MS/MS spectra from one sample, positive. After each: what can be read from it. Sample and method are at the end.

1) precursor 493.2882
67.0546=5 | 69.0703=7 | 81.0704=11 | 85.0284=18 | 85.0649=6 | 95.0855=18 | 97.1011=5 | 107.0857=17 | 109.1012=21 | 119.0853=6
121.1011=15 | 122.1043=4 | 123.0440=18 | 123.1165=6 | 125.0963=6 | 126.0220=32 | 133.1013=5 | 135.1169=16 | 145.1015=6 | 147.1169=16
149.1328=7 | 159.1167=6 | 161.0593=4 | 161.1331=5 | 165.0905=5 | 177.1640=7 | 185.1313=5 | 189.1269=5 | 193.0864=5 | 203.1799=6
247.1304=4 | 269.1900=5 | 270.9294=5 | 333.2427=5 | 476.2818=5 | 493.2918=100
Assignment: Small ions: 161.1331 C12H17+, 159.1167 C12H15+, 149.1328 C11H17+, 147.1169 C11H15+, 145.1015 C11H13+, 135.1169 C10H15+, 133.1013 C10H13+, 123.1165 C9H15+, 121.1011 C9H13+, 119.0853 C9H11+, 109.1012 C8H13+, 107.0857 C8H11+, 97.1011 C7H13+, 95.0855 C7H11+, 85.0284 C4H5O2+, 81.0704 C6H9+, 69.0703 C5H9+, 67.0546 C5H7+. Formula: undetermined. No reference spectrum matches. tR 4.6 min.

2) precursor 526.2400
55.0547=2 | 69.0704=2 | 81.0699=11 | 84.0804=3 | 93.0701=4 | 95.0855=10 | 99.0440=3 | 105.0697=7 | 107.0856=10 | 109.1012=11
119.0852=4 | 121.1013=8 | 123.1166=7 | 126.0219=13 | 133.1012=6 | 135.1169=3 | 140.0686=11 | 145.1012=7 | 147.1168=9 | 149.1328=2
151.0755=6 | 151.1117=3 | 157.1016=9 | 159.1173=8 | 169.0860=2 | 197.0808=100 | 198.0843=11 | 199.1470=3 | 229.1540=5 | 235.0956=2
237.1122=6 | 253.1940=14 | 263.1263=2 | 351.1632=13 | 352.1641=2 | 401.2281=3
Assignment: Small ions: 159.1173 C12H15+, 157.1016 C12H13+, 147.1168 C11H15+, 145.1012 C11H13+, 133.1012 C10H13+, 123.1166 C9H15+, 121.1013 C9H13+, 109.1012 C8H13+, 107.0856 C8H11+, 105.0697 C8H9+, 95.0855 C7H11+, 81.0699 C6H9+. Formula: undetermined. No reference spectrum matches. tR 4.6 min.

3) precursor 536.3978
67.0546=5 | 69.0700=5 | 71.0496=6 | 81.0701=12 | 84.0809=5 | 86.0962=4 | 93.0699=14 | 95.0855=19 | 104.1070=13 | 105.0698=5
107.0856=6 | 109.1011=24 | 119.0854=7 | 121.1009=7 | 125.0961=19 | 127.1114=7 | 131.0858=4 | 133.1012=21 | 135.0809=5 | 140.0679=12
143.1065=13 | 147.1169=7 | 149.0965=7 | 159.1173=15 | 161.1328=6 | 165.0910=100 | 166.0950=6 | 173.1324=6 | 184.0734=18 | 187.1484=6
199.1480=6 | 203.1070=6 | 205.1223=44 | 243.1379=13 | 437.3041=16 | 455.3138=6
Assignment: Tentative composition C31H54NO6+. This scan alone may not settle the call. Estimated probability 0.72. tR 4.6 min.
Peaks: m/z 67.0546 C5H7+; m/z 69.0700 C5H9+; m/z 71.0496 C4H7O+; m/z 81.0701 C6H9+; m/z 93.0699 C7H9+; m/z 95.0855 C7H11+; m/z 105.0698 C8H9+; m/z 107.0856 C8H11+; m/z 109.1011 C8H13+; m/z 119.0854 C9H11+; m/z 121.1009 C9H13+; m/z 125.0961 C8H13O+; m/z 127.1114 C8H15O+; m/z 131.0858 C10H11+; m/z 133.1012 C10H13+; m/z 135.0809 C9H11O+; m/z 143.1065 C8H15O2+; m/z 147.1169 C11H15+; m/z 149.0965 C10H13O+; m/z 159.1173 C12H15+; m/z 161.1328 C12H17+; m/z 165.0910 C10H13O2+; m/z 173.1324 C13H17+; m/z 184.0734 C9H12O4+•; m/z 187.1484 C14H19+; m/z 199.1480 C15H19+; m/z 203.1070 C13H15O2+; m/z 205.1223 C13H17O2+; m/z 243.1379 C16H19O2+; m/z 437.3041 C29H41O3+ (loss of C2H13NO3); m/z 455.3138 C29H43O4+ (loss of C2H11NO2)

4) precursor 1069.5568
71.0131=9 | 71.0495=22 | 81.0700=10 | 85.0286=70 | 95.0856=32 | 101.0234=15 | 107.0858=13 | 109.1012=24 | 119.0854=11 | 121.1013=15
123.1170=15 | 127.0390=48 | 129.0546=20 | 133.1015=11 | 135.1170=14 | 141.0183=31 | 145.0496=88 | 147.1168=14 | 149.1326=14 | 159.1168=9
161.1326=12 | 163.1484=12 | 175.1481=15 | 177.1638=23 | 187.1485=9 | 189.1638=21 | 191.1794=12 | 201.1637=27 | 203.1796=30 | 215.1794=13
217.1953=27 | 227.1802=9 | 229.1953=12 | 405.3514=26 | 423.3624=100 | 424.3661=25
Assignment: [M+H]+ of C54H84O21; probably Soyasaponin bg, CC1=C(O)C(=O)CC(OC2CC(C)(C)CC3C4=CCC5C6(C)CCC(OC7OC(C(=O)O)C(O)C(O)C7OC7OC(CO)C(O)C(O)C7OC7OC(C)C(O)C(O)C7O)C(C)(CO)C6CCC5(C)C4(C)CCC23C)O1 or a near isomer. Estimated probability 0.89. tR 4.6 min.
Candidates, with the chance of each: Soyasaponin bg, CC1=C(O)C(=O)CC(OC2CC(C)(C)CC3C4=CCC5C6(C)CCC(OC7OC(C(=O)O)C(O)C(O)C7OC7OC(CO)C(O)C(O)C7OC7OC(C)C(O)C(O)C7O)C(C)(CO)C6CCC5(C)C4(C)CCC23C)O1 as [M+H]+ (21%); Primulic acid, CC1OC(OC2C(OC3CCC4(C)C(CCC5(C)C4CC=C4C6CC(C)(C)CCC6(CO)C(O)CC45C)C3(C)C)OC(C(=O)O)C(OC3OC(COC4OC(CO)C(O)C(O)C4O)C(O)C(O)C3O)C2O)C(O)C(O)C1O as [M+H-2H2O]+ (3%); other (76%)
Peaks: m/z 71.0131 C3H3O2+; m/z 71.0495 C4H7O+; m/z 81.0700 C6H9+; m/z 85.0286 C4H5O2+; m/z 95.0856 C7H11+; m/z 101.0234 C4H5O3+; m/z 107.0858 C8H11+; m/z 109.1012 C8H13+; m/z 119.0854 C9H11+; m/z 121.1013 C9H13+; m/z 123.1170 C9H15+; m/z 127.0390 C6H7O3+; m/z 129.0546 C6H9O3+; m/z 133.1015 C10H13+; m/z 135.1170 C10H15+; m/z 141.0183 C6H5O4+; m/z 145.0496 C6H9O4+; m/z 147.1168 C11H15+; m/z 149.1326 C11H17+; m/z 159.1168 C12H15+; m/z 161.1326 C12H17+; m/z 163.1484 C12H19+; m/z 175.1481 C13H19+; m/z 177.1638 C13H21+; m/z 187.1485 C14H19+; m/z 189.1638 C14H21+; m/z 191.1794 C14H23+; m/z 201.1637 C15H21+; m/z 203.1796 C15H23+; m/z 215.1794 C16H23+; m/z 217.1953 C16H25+; m/z 227.1802 C17H23+; m/z 229.1953 C17H25+; m/z 405.3514 C30H45+; m/z 423.3624 C30H47O+

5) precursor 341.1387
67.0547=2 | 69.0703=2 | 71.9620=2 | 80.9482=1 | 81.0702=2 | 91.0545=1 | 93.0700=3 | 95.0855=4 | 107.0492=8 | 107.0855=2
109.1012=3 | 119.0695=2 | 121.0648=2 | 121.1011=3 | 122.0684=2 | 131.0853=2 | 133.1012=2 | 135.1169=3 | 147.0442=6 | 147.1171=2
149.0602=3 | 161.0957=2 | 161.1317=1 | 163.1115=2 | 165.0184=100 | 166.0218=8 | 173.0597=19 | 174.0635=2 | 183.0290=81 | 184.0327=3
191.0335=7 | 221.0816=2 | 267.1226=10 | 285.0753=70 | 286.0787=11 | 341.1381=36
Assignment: [M+H]+ of C20H20O5; probably 6-Prenylnaringenin, CC(C)=CCc1c(O)cc2c(c1O)C(=O)CC(c1ccc(O)cc1)O2 or a near isomer. Likely class: Flavonoids. Estimated probability 0.88. tR 4.6 min.
Candidates for C20H20O5 [M+H]+, with the chance of each: 8-Prenylnaringenin, CC(C)=CCc1c(O)cc(O)c2c1OC(c1ccc(O)cc1)CC2=O (30%); 6-Prenylnaringenin, CC(C)=CCc1c(O)cc2c(c1O)C(=O)CC(c1ccc(O)cc1)O2 (21%); other (49%)
Peaks: m/z 107.0492 C7H7O+; m/z 147.0442 C9H7O2+; m/z 165.0184 C8H5O4+; m/z 173.0597 C11H9O2+; m/z 183.0290 C8H7O5+; m/z 191.0335 C10H7O4+; m/z 285.0753 C16H13O5+ (loss of C4H8); m/z 341.1381 precursor

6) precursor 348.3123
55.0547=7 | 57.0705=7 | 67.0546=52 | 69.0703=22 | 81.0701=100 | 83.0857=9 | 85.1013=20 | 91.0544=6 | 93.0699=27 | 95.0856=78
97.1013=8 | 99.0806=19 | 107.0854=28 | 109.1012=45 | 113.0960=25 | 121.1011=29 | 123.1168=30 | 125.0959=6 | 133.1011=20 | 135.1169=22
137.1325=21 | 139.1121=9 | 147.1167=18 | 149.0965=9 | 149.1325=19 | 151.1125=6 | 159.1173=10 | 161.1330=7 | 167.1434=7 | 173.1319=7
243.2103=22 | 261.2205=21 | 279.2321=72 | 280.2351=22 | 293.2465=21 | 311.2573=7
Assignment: Tentative composition C19H42NO4+. Estimated probability 0.59. tR 4.7 min.
Peaks: m/z 55.0547 C4H7+; m/z 57.0705 C4H9+; m/z 67.0546 C5H7+; m/z 69.0703 C5H9+; m/z 81.0701 C6H9+; m/z 83.0857 C6H11+; m/z 85.1013 C6H13+; m/z 91.0544 C7H7+; m/z 93.0699 C7H9+; m/z 95.0856 C7H11+; m/z 97.1013 C7H13+; m/z 99.0806 C6H11O+; m/z 107.0854 C8H11+; m/z 109.1012 C8H13+; m/z 113.0960 C7H13O+; m/z 121.1011 C9H13+; m/z 123.1168 C9H15+; m/z 125.0959 C8H13O+; m/z 133.1011 C10H13+; m/z 135.1169 C10H15+; m/z 137.1325 C10H17+; m/z 139.1121 C9H15O+; m/z 147.1167 C11H15+; m/z 149.0965 C10H13O+; m/z 149.1325 C11H17+; m/z 151.1125 C10H15O+; m/z 159.1173 C12H15+; m/z 161.1330 C12H17+; m/z 167.1434 C11H19O+; m/z 173.1319 C13H17+

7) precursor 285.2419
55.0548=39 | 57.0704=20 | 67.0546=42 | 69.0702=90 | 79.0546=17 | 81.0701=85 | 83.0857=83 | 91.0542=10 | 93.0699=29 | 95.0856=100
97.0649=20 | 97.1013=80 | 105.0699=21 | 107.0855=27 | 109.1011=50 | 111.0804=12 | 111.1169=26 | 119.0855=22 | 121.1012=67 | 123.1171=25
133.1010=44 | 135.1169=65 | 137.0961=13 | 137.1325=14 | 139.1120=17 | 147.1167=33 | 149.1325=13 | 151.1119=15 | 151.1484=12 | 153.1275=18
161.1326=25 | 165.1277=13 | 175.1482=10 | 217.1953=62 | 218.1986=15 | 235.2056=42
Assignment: The ion is C17H33O3+. Likely class: Fatty Acyls. Estimated probability 1.00. tR 4.7 min.
Peaks: m/z 55.0548 C4H7+; m/z 57.0704 C4H9+; m/z 67.0546 C5H7+; m/z 69.0702 C5H9+; m/z 79.0546 C6H7+; m/z 81.0701 C6H9+; m/z 83.0857 C6H11+; m/z 91.0542 C7H7+; m/z 93.0699 C7H9+; m/z 95.0856 C7H11+; m/z 97.0649 C6H9O+; m/z 97.1013 C7H13+; m/z 105.0699 C8H9+; m/z 107.0855 C8H11+; m/z 109.1011 C8H13+; m/z 111.0804 C7H11O+; m/z 111.1169 C8H15+; m/z 119.0855 C9H11+; m/z 121.1012 C9H13+; m/z 123.1171 C9H15+; m/z 133.1010 C10H13+; m/z 135.1169 C10H15+; m/z 137.0961 C9H13O+; m/z 137.1325 C10H17+; m/z 139.1120 C9H15O+; m/z 147.1167 C11H15+; m/z 149.1325 C11H17+; m/z 151.1119 C10H15O+; m/z 151.1484 C11H19+; m/z 153.1275 C10H17O+; m/z 217.1953 C16H25+ (loss of CH8O3); m/z 235.2056 C16H27O+ (loss of CH6O2)

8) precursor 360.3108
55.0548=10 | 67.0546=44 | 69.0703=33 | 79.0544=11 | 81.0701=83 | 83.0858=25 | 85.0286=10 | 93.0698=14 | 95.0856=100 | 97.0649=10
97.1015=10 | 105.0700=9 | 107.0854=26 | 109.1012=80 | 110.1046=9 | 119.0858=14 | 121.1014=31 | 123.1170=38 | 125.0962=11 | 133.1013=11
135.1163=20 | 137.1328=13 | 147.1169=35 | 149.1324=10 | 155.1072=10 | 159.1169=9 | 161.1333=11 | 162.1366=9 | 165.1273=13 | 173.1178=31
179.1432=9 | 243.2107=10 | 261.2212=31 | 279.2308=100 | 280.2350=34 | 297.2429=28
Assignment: Ion C20H42NO4+, likely [M+NH4]+ of C20H38O4; structure open. Estimated probability 0.88. tR 4.7 min.
Peaks: m/z 55.0548 C4H7+; m/z 67.0546 C5H7+; m/z 69.0703 C5H9+; m/z 79.0544 C6H7+; m/z 81.0701 C6H9+; m/z 83.0858 C6H11+; m/z 85.0286 C4H5O2+; m/z 93.0698 C7H9+; m/z 95.0856 C7H11+; m/z 97.0649 C6H9O+; m/z 97.1015 C7H13+; m/z 105.0700 C8H9+; m/z 107.0854 C8H11+; m/z 109.1012 C8H13+; m/z 119.0858 C9H11+; m/z 121.1014 C9H13+; m/z 123.1170 C9H15+; m/z 125.0962 C8H13O+; m/z 133.1013 C10H13+; m/z 135.1163 C10H15+; m/z 137.1328 C10H17+; m/z 147.1169 C11H15+; m/z 149.1324 C11H17+; m/z 155.1072 C9H15O2+; m/z 159.1169 C12H15+; m/z 161.1333 C12H17+; m/z 165.1273 C11H17O+; m/z 173.1178 C9H17O3+; m/z 179.1432 C12H19O+; m/z 243.2107 C18H27+; m/z 261.2212 C18H29O+ (loss of C2H13NO3); m/z 279.2308 C18H31O2+ (loss of C2H11NO2); m/z 297.2429 C18H33O3+ (loss of C2H9NO)

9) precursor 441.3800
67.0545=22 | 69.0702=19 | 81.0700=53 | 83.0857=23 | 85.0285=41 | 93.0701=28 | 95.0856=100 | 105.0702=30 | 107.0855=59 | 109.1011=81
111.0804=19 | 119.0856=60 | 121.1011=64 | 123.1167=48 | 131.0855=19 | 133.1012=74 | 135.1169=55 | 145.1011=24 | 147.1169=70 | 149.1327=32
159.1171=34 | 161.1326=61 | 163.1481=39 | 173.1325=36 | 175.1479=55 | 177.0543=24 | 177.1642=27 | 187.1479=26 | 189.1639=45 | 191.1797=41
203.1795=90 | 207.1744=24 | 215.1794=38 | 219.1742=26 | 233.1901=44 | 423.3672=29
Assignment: Candidate ion formulas, none certain: C24H49N4O3+, score 0.82. Top candidate: [M+H]+ of C24H48N4O3. If C24H49N4O3+: fragments: 423.3672 C24H47N4O2+, 233.1901 C16H25O+, 219.1742 C15H23O+, 215.1794 C16H23+, 207.1744 C14H23O+, 203.1795 C15H23+, 191.1797 C14H23+, 189.1639 C14H21+, 187.1479 C14H19+, 177.1642 C13H21+, 177.0543 C10H9O3+, 175.1479 C13H19+, 173.1325 C13H17+, 163.1481 C12H19+, 161.1326 C12H17+, 159.1171 C12H15+, 149.1327 C11H17+, 147.1169 C11H15+, 145.1011 C11H13+, 135.1169 C10H15+, 133.1012 C10H13+, 131.0855 C10H11+, 123.1167 C9H15+, 121.1011 C9H13+, 119.0856 C9H11+, 111.0804 C7H11O+, 109.1011 C8H13+, 107.0855 C8H11+, 105.0702 C8H9+, 95.0856 C7H11+, 93.0701 C7H9+, 85.0285 C4H5O2+, 83.0857 C6H11+, 81.0700 C6H9+, 69.0702 C5H9+, 67.0545 C5H7+. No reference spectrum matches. tR 4.7 min.

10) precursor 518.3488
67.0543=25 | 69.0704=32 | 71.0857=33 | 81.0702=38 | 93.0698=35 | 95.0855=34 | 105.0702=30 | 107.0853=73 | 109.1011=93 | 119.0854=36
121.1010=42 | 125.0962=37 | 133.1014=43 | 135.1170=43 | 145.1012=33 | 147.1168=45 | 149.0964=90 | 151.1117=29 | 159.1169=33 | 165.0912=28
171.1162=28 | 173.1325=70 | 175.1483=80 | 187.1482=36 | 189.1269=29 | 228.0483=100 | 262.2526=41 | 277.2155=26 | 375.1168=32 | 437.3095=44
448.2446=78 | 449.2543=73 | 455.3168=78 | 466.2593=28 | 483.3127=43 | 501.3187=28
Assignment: The ion is C30H48NO6+. This scan alone may not settle the call. Estimated probability 0.92. tR 4.7 min.
Peaks: m/z 67.0543 C5H7+; m/z 69.0704 C5H9+; m/z 71.0857 C5H11+; m/z 81.0702 C6H9+; m/z 93.0698 C7H9+; m/z 95.0855 C7H11+; m/z 105.0702 C8H9+; m/z 107.0853 C8H11+; m/z 109.1011 C8H13+; m/z 119.0854 C9H11+; m/z 121.1010 C9H13+; m/z 125.0962 C8H13O+; m/z 133.1014 C10H13+; m/z 135.1170 C10H15+; m/z 145.1012 C11H13+; m/z 147.1168 C11H15+; m/z 149.0964 C10H13O+; m/z 151.1117 C10H15O+; m/z 159.1169 C12H15+; m/z 165.0912 C10H13O2+; m/z 171.1162 C13H15+; m/z 173.1325 C13H17+; m/z 175.1483 C13H19+; m/z 187.1482 C14H19+; m/z 189.1269 C13H17O+; m/z 262.2526 C18H32N+; m/z 277.2155 C18H29O2+; m/z 455.3168 C29H43O4+ (loss of CH5NO2); m/z 483.3127 C30H43O5+ (loss of H2O + NH3); m/z 501.3187 C30H45O6+ (loss of NH3)

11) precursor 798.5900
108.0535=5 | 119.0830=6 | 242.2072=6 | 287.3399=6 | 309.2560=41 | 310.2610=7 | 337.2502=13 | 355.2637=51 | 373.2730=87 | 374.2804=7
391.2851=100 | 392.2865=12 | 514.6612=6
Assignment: [2M+NH4]+ of C24H38O4; probably 12-Ketolithocholic acid, CC(CCC(=O)O)C1CCC2C3CCC4CC(O)CCC4(C)C3CC(=O)C12C or a near isomer. Likely class: Steroids and steroid derivatives. This ion alone may not settle the call. Estimated probability 0.72. tR 4.8 min.
Peaks: m/z 309.2560 C23H33+; m/z 355.2637 C24H35O2+; m/z 373.2730 C24H37O3+; m/z 391.2851 C24H39O4+

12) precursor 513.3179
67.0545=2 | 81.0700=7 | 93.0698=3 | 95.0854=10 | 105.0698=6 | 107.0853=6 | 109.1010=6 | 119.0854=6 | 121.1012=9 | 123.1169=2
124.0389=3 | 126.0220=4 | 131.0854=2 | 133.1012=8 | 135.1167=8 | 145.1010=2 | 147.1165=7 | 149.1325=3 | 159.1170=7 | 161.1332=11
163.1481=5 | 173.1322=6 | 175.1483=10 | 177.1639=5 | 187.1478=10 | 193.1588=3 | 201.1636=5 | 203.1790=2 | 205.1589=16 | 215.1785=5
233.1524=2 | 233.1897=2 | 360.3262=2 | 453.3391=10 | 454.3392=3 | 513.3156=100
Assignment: Ion C29H46NaO6+, likely [M+Na]+ of C29H46O6; structure open. This scan alone may not settle the call. Estimated probability 0.80. tR 4.8 min.
Peaks: m/z 67.0545 C5H7+; m/z 81.0700 C6H9+; m/z 93.0698 C7H9+; m/z 95.0854 C7H11+; m/z 105.0698 C8H9+; m/z 107.0853 C8H11+; m/z 109.1010 C8H13+; m/z 119.0854 C9H11+; m/z 121.1012 C9H13+; m/z 123.1169 C9H15+; m/z 131.0854 C10H11+; m/z 133.1012 C10H13+; m/z 135.1167 C10H15+; m/z 145.1010 C11H13+; m/z 147.1165 C11H15+; m/z 149.1325 C11H17+; m/z 159.1170 C12H15+; m/z 161.1332 C12H17+; m/z 163.1481 C12H19+; m/z 173.1322 C13H17+; m/z 175.1483 C13H19+; m/z 177.1639 C13H21+; m/z 187.1478 C14H19+; m/z 193.1588 C13H21O+; m/z 201.1636 C15H21+; m/z 203.1790 C15H23+; m/z 205.1589 C14H21O+; m/z 215.1785 C16H23+; m/z 233.1897 C16H25O+; m/z 513.3156 precursor

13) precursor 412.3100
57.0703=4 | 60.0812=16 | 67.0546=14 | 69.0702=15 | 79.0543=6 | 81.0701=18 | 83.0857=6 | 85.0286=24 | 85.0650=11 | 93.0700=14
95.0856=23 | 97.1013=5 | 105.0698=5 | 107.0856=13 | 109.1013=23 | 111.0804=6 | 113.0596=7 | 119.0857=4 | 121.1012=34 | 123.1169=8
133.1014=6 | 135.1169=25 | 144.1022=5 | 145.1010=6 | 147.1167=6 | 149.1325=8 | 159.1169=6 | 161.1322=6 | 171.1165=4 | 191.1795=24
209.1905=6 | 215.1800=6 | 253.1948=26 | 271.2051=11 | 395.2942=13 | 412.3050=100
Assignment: Small ions: 171.1165 C13H15+, 161.1322 C12H17+, 159.1169 C12H15+, 149.1325 C11H17+, 147.1167 C11H15+, 145.1010 C11H13+, 144.1022 C7H14NO2+, 135.1169 C10H15+, 133.1014 C10H13+, 123.1169 C9H15+, 121.1012 C9H13+, 119.0857 C9H11+, 109.1013 C8H13+, 107.0856 C8H11+, 105.0698 C8H9+, 97.1013 C7H13+, 95.0856 C7H11+, 93.0700 C7H9+, 85.0286 C4H5O2+, 83.0857 C6H11+, 81.0701 C6H9+, 79.0543 C6H7+, 69.0702 C5H9+, 67.0546 C5H7+, 60.0812 C3H10N+, 57.0703 C4H9+. Commonly read as 85.0286 (the acylcarnitine marker), though other structures fit. Formula: undetermined. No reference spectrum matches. tR 4.8 min.

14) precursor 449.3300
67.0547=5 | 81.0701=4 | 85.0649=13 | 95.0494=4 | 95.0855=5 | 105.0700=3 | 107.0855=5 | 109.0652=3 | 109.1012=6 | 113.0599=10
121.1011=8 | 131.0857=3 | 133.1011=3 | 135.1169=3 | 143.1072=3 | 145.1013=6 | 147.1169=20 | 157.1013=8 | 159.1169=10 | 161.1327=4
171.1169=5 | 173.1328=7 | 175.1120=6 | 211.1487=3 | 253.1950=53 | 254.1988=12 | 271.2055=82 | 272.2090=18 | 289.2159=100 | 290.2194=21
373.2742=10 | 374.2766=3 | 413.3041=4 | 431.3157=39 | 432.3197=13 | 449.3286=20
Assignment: Small ions: 173.1328 C13H17+, 159.1169 C12H15+, 157.1013 C12H13+, 147.1169 C11H15+, 145.1013 C11H13+, 121.1011 C9H13+, 109.1012 C8H13+, 95.0855 C7H11+. Formula: undetermined. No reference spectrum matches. tR 4.8 min.

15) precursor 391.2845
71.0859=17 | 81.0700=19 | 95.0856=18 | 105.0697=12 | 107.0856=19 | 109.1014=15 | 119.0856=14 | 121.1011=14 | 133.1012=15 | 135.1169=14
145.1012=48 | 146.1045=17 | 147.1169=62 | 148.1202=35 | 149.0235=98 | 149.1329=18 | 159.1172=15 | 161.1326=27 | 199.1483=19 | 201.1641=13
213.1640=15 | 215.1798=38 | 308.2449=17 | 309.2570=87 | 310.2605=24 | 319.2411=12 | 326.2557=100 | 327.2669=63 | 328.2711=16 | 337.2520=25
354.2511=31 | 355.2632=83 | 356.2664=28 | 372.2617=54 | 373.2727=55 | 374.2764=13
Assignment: The ion is C24H39O4+. Likely class: Steroids and steroid derivatives. Estimated probability 1.00. tR 4.8 min.
Peaks: m/z 71.0859 C5H11+; m/z 81.0700 C6H9+; m/z 95.0856 C7H11+; m/z 105.0697 C8H9+; m/z 107.0856 C8H11+; m/z 109.1014 C8H13+; m/z 119.0856 C9H11+; m/z 121.1011 C9H13+; m/z 133.1012 C10H13+; m/z 135.1169 C10H15+; m/z 145.1012 C11H13+; m/z 147.1169 C11H15+; m/z 149.0235 C8H5O3+; m/z 149.1329 C11H17+; m/z 159.1172 C12H15+; m/z 161.1326 C12H17+; m/z 199.1483 C15H19+; m/z 201.1641 C15H21+; m/z 213.1640 C16H21+; m/z 215.1798 C16H23+; m/z 309.2570 C23H33+ (loss of CH6O4); m/z 319.2411 C24H31+ (loss of H8O4); m/z 327.2669 C23H35O+ (loss of CH2O2 + H2O); m/z 337.2520 C24H33O+ (loss of 3 H2O); m/z 355.2632 C24H35O2+ (loss of 2 H2O); m/z 373.2727 C24H37O3+ (loss of H2O)

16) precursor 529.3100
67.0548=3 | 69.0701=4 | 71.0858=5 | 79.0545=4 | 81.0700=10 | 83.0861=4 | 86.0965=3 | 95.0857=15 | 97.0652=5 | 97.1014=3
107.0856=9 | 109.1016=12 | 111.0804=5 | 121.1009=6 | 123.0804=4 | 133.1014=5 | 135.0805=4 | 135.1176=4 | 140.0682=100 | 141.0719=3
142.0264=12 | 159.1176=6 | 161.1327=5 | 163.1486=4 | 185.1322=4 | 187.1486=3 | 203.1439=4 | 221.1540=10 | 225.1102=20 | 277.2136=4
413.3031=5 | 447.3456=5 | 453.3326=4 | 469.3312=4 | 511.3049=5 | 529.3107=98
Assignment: Small ions: 159.1176 C12H15+, 121.1009 C9H13+, 109.1016 C8H13+, 107.0856 C8H11+, 97.0652 C6H9O+, 95.0857 C7H11+, 81.0700 C6H9+. Formula: undetermined. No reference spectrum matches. tR 4.8 min.

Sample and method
Sample origin: Mus musculus
MS platform: Q Exactive
Preparation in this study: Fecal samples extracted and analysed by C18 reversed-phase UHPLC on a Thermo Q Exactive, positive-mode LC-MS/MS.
Time: day 4 of sleep disruption
Treatment: control (no sleep disruption)
Latitude and longitude as deposited: 42.06 N, 87.67 W
Material: feces
Method: C18 RP UHPLC, Q Exactive, positive mode
Medium: regular chow diet
Strain: C57BL/6N
Study: ONR MouseStudy
Tags: Sleep Disruption
Repository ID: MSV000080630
